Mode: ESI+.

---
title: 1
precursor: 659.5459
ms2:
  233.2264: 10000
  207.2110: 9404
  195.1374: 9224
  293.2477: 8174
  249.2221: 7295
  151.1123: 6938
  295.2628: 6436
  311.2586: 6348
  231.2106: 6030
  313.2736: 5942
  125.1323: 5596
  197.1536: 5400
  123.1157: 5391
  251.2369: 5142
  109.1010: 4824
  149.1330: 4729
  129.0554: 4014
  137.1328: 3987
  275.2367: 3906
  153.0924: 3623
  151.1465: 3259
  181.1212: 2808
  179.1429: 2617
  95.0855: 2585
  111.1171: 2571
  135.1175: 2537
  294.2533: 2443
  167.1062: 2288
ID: Tentative formulas, best first: C38H75O8+ (87% of fragment height). Top candidate: [M+H]+ of C38H74O8. Under C38H75O8+: peaks explained: 293.2477 C19H33O2+, 249.2221 C17H29O+, 233.2264 C17H29+, 207.2110 C15H27+, 195.1374 C12H19O2+, 151.1123 C10H15O+. RT = 8.8 min

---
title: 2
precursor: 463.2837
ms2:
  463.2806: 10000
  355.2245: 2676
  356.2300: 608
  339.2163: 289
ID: C28H40NaO4+; most likely C28H40O4 as [M+Na]+. No structure assigned. Estimated probability 0.75. RT = 9.0 min.
Ranked candidates for C28H40O4 [M+Na]+: Jiangxienone, CC(C)C(C)C=CC(C)C1CCC2C(=CC(=O)OC3(C)CCC=CC3=O)C(=O)CCC21C, p=0.48; other, p=0.52

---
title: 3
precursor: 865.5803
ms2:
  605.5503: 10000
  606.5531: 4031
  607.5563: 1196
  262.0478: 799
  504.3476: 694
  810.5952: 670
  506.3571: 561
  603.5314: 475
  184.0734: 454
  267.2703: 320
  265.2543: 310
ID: Probably PI 36:1, C45H85O13P, as [M+H]+. Another ion of the same compound would help confirm this. Estimated probability 0.82. RT = 9.3 min

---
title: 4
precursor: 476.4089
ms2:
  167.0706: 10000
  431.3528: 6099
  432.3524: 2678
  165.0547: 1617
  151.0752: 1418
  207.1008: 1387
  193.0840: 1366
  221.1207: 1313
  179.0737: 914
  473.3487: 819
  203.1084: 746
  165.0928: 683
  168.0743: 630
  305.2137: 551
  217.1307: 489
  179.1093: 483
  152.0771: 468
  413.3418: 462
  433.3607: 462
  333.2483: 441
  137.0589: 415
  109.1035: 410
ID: Low-mass fragments fit 167.0706 C9H11O3+. Tentative formulas, best first: C30H54NO3+ (39% of fragment height). RT = 10.6 min

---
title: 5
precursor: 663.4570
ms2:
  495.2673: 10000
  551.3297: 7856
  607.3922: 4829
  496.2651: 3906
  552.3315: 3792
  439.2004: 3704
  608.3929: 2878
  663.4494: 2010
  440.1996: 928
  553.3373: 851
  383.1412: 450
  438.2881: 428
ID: [M+H]+ of C42H63O4P, probably Tris(2,4-di-tert-butylphenyl)phosphate, CC(C)(C)c1ccc(OP(=O)(Oc2ccc(C(C)(C)C)cc2C(C)(C)C)Oc2ccc(C(C)(C)C)cc2C(C)(C)C)c(C(C)(C)C)c1. Likely class: Organic phosphoric acids and derivatives. Estimated probability 0.84. RT = 11.8 min.
Ranked candidates for C42H63O4P [M+H]+: Tris(2,4-di-tert-butylphenyl)phosphate, CC(C)(C)c1ccc(OP(=O)(Oc2ccc(C(C)(C)C)cc2C(C)(C)C)Oc2ccc(C(C)(C)C)cc2C(C)(C)C)c(C(C)(C)C)c1, p=0.84; other, p=0.16

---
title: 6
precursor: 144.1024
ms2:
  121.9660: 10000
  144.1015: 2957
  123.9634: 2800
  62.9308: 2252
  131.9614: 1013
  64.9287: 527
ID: Reads as inorganic or metal-containing ion. Estimated probability 0.80. RT = 13.1 min

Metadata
Source given for the study: food metagenome
Acquired on: maXis
Sample: extract: ethanol; method: dilution 1x; material: mold of outer skin of polluted orange
Study: GFOP - Food - Plate16 fruit/veg
Tags: Global FoodOmics, GFOP, food, fruit, vegetable, metabolome
